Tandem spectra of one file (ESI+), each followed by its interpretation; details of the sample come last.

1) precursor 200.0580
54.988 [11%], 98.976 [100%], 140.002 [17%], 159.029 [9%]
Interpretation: Probably not a sample metabolite as such: calcium adduct ion, CaC7H14NO3+. RT 7.7 min.

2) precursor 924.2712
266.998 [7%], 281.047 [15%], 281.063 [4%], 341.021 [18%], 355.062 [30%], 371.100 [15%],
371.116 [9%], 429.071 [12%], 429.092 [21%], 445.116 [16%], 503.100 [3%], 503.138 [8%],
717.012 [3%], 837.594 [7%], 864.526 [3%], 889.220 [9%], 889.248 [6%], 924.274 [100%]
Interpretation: Reads as siloxane background ion. This scan alone may not settle the call. RT 6.8 min.

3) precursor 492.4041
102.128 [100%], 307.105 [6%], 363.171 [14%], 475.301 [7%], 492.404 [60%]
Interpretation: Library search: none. Ranked ion formulas (unconfirmed): C30H54NO4+ (score 0.20, explains 34%). Fragments with one fitting formula: 102.128 C6H16N+. RT 7.4 min.

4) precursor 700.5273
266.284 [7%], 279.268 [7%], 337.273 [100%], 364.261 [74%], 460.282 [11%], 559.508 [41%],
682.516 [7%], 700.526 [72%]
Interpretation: Tentatively the lipid PE O-34:3 (C39H74NO7P, [M+H]+). RT 6.7 min.
Peaks:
700.526: C39H75NO7P+ precursor
682.516: C39H73NO6P+ (H2O lost)
559.508: C37H67O3+
460.282: C23H43NO6P+
337.273: C21H37O3+
279.268: C19H35O+
266.284: C18H36N+

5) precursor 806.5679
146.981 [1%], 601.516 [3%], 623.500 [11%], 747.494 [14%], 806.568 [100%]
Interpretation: Ion C44H82NNaO8P+, likely [M+Na]+ of C44H82NO8P; structure open. Likely class: Glycerophospholipids. RT 6.4 min.
Peaks:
806.568: C44H82NNaO8P+ precursor
747.494: C41H73NaO8P+ (C3H9N lost)
146.981: C2H5NaO4P+

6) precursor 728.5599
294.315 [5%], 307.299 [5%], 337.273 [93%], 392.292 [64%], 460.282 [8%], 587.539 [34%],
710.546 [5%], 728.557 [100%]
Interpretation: Tentatively the lipid PE O-36:3 (C41H78NO7P, [M+H]+). RT 7.2 min.
Peaks:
728.557: C41H79NO7P+ precursor
710.546: C41H77NO6P+ (H2O lost)
587.539: C39H71O3+
460.282: C23H43NO6P+
337.273: C21H37O3+
307.299: C21H39O+
294.315: C20H40N+

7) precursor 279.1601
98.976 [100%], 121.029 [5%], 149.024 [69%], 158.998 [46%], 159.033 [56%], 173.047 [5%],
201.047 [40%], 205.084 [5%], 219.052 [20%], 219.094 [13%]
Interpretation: Probably not a sample metabolite as such: calcium adduct ion, CaC10H27N2O4+. RT 7.2 min.

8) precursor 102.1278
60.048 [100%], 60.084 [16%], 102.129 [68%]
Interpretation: Tentative composition C6H16N+. Some main peaks are unassigned, so the spectrum may be mixed. RT 7.7 min.

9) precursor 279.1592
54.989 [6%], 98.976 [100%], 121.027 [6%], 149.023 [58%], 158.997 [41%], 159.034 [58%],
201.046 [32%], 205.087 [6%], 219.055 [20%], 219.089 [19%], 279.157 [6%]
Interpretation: Probably not a sample metabolite as such: calcium adduct ion, CaC10H27N2O4+. RT 7.6 min.

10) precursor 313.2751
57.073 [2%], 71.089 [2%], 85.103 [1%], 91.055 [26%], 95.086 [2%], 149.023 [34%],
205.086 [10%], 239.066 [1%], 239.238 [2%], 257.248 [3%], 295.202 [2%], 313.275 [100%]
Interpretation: Composition C19H37O3+; not identified further. May be an in-source fragment. RT 8.0 min.

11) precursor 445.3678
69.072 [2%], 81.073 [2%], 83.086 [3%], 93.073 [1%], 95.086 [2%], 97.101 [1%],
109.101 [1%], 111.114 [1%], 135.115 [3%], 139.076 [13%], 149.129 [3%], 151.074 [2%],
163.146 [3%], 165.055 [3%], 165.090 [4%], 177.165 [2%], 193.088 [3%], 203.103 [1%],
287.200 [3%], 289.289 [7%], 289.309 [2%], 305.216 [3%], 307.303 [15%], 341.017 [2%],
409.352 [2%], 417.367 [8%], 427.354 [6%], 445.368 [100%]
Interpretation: Tentative composition C29H49O3+. This scan alone may not settle the call. RT 6.8 min.

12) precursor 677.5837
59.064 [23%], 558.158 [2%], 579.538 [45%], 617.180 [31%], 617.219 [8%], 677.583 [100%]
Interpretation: Composition C41H77N2O5+; not identified further. This ion alone may not settle the call. RT 7.8 min.

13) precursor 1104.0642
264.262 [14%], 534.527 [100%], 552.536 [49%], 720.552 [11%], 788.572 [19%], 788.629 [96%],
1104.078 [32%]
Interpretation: Composition C70H139N2O6+; not identified further. This ion alone may not settle the call. Some main peaks are unassigned, so the spectrum may be mixed. RT 7.2 min.

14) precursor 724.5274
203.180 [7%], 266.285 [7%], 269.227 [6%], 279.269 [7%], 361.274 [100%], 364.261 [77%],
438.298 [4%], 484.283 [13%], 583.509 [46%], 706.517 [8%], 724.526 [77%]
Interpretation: Tentatively the lipid PE O-36:5 (C41H74NO7P, [M+H]+). RT 6.6 min.
Peaks:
724.526: C41H75NO7P+ precursor
706.517: C41H73NO6P+ (H2O lost)
583.509: C39H67O3+
484.283: C25H43NO6P+
438.298: C21H45NO6P+
361.274: C23H37O3+
279.269: C19H35O+
269.227: C20H29+
266.285: C18H36N+
203.180: C15H23+

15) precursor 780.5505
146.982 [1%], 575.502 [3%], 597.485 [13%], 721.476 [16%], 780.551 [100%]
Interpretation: Ion C42H80NNaO8P+, likely [M+Na]+ of C42H80NO8P; structure open. Likely class: Glycerophospholipids. RT 6.2 min.
Peaks:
780.551: C42H80NNaO8P+ precursor
721.476: C39H71NaO8P+ (C3H9N lost)
146.982: C2H5NaO4P+

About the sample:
Organism listed for the study: Homo sapiens
Dataset: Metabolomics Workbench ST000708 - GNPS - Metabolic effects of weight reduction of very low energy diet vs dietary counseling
